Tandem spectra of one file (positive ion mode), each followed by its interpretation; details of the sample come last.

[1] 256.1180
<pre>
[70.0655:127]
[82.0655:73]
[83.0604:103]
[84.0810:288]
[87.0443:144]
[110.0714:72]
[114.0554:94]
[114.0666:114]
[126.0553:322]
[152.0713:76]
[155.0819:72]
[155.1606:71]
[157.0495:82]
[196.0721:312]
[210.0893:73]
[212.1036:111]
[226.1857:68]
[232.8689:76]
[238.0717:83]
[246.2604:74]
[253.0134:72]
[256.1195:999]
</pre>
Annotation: Ion formula C12H18NO5+; adduct and structure open. This scan alone may not settle the call. It comes off at 0.4 min.

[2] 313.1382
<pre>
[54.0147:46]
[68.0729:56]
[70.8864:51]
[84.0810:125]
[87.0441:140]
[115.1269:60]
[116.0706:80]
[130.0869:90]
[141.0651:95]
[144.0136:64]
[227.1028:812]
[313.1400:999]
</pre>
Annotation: By mass alone: 130.0869 C6H12NO2+, 116.0706 C5H10NO2+, 87.0441 C4H7O2+, 84.0810 C5H10N+. Commonly read as 84.0810 (lysine or pipecolate immonium), though other structures fit. It comes off at 0.4 min.

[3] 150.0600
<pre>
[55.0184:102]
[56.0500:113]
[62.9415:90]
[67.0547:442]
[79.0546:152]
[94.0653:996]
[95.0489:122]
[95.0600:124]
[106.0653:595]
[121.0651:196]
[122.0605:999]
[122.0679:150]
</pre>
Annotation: By mass alone: 56.0500 C3H6N+. It comes off at 0.4 min.

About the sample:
Source: Mus musculus
Acquired on: Q Exactive
Preparation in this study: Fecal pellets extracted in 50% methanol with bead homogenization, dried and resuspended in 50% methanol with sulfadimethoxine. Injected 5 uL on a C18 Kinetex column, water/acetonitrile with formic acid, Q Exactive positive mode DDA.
Social defeat: SD
Treatment: vehicle (borate-buffered saline)
Strain: C57BL/6N
Setting: normal light:dark cycle
Time: day 62
Material: feces
Latitude and longitude as deposited: 40.10 N, 107.25 W
Method: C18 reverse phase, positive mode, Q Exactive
Data set: ONR Primary - Stool
Accession: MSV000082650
